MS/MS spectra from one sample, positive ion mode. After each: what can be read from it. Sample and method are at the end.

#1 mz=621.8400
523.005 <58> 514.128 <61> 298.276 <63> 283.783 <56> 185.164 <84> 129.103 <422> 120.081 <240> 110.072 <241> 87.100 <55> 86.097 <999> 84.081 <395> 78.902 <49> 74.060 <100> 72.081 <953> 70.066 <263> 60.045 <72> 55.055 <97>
Fragments with one fitting formula: 129.103 C6H13N2O+, 120.081 C8H10N+, 110.072 C5H8N3+, 86.097 C5H12N+, 84.081 C5H10N+, 74.060 C3H8NO+, 72.081 C4H10N+, 70.066 C4H8N+, 60.045 C2H6NO+, 55.055 C4H7+. Possible markers: 120.081 (phenylalanine immonium), 110.072 (histidine immonium), 86.097 (leucine or isoleucine immonium). No formula scored well. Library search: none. Elutes at 4.3 min.

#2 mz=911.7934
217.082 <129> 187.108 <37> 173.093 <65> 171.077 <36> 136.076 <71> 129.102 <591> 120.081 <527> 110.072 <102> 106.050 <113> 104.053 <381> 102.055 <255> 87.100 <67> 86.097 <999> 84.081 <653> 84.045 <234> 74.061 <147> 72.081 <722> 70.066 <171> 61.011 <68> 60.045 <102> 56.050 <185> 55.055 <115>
Fragments with one fitting formula: 173.093 C7H13N2O3+, 136.076 C8H10NO+, 129.102 C6H13N2O+, 120.081 C8H10N+, 110.072 C5H8N3+, 106.050 C3H8NO3+, 102.055 C4H8NO2+, 86.097 C5H12N+, 84.081 C5H10N+, 84.045 C4H6NO+, 74.061 C3H8NO+, 72.081 C4H10N+, 70.066 C4H8N+, 60.045 C2H6NO+, 56.050 C3H6N+, 55.055 C4H7+. Possible markers: 120.081 (phenylalanine immonium), 86.097 (leucine or isoleucine immonium), 84.081 (lysine or pipecolate immonium). No formula scored well. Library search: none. Elutes at 4.3 min.

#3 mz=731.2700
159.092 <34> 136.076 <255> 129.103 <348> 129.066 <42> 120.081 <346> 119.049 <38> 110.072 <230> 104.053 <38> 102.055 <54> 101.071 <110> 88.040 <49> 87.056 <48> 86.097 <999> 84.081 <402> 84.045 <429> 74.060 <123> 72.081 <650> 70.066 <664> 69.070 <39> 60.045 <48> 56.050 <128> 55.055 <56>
Fragments with one fitting formula: 136.076 C8H10NO+, 129.103 C6H13N2O+, 120.081 C8H10N+, 110.072 C5H8N3+, 102.055 C4H8NO2+, 101.071 C4H9N2O+, 86.097 C5H12N+, 84.081 C5H10N+, 84.045 C4H6NO+, 74.060 C3H8NO+, 72.081 C4H10N+, 70.066 C4H8N+, 56.050 C3H6N+, 55.055 C4H7+. Possible markers: 136.076 (tyrosine immonium), 120.081 (phenylalanine immonium), 110.072 (histidine immonium). No formula scored well. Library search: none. Elutes at 5.0 min.

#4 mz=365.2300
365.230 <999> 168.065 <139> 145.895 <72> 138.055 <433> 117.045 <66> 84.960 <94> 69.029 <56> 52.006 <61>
Tentative composition C19H34NaO5+. Another ion of the same compound would help confirm this. Elutes at 5.5 min.

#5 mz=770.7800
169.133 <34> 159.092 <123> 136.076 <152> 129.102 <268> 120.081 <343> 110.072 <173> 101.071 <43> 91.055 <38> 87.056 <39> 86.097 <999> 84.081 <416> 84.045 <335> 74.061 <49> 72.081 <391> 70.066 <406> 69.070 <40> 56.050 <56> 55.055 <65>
Fragments with one fitting formula: 159.092 C10H11N2+, 136.076 C8H10NO+, 129.102 C6H13N2O+, 120.081 C8H10N+, 110.072 C5H8N3+, 86.097 C5H12N+, 84.081 C5H10N+, 84.045 C4H6NO+, 72.081 C4H10N+, 70.066 C4H8N+, 56.050 C3H6N+, 55.055 C4H7+. Possible markers: 136.076 (tyrosine immonium), 120.081 (phenylalanine immonium), 110.072 (histidine immonium). No formula scored well. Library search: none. Elutes at 5.8 min.

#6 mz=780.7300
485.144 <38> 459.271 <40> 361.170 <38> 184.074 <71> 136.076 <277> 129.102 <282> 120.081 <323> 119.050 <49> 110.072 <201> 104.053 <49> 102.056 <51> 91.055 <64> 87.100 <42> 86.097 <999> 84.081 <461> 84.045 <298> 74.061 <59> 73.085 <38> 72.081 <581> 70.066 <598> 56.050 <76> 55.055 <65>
Fragments with one fitting formula: 136.076 C8H10NO+, 129.102 C6H13N2O+, 120.081 C8H10N+, 110.072 C5H8N3+, 102.056 C4H8NO2+, 91.055 C7H7+, 86.097 C5H12N+, 84.081 C5H10N+, 84.045 C4H6NO+, 74.061 C3H8NO+, 72.081 C4H10N+, 70.066 C4H8N+, 56.050 C3H6N+, 55.055 C4H7+. Possible markers: 136.076 (tyrosine immonium), 120.081 (phenylalanine immonium), 110.072 (histidine immonium). No formula scored well. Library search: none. Elutes at 5.8 min.

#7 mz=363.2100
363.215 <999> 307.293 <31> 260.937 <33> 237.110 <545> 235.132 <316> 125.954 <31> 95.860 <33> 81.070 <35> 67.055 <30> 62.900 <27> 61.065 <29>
Fragments with one fitting formula: 81.070 C6H9+, 67.055 C5H7+, 61.065 C3H9O+. No formula scored well. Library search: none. Elutes at 6.0 min.

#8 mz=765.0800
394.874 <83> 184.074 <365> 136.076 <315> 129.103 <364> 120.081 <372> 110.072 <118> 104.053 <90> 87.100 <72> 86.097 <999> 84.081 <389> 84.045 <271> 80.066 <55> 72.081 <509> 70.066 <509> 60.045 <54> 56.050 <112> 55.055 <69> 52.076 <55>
Fragments with one fitting formula: 136.076 C8H10NO+, 129.103 C6H13N2O+, 120.081 C8H10N+, 110.072 C5H8N3+, 86.097 C5H12N+, 84.081 C5H10N+, 84.045 C4H6NO+, 72.081 C4H10N+, 70.066 C4H8N+, 60.045 C2H6NO+, 56.050 C3H6N+, 55.055 C4H7+. Possible markers: 136.076 (tyrosine immonium), 120.081 (phenylalanine immonium), 84.081 (lysine or pipecolate immonium). No formula scored well. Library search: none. Elutes at 6.1 min.

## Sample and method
Organism: Mus musculus
Instrument: Q Exactive
Preparation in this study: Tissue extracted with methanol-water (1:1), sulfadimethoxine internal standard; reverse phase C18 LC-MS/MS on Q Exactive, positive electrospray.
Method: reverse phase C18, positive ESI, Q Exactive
Extract: methanol-water (1:1)
Material: esophagus
Project: ABX 3D Mouse Plates 1-16
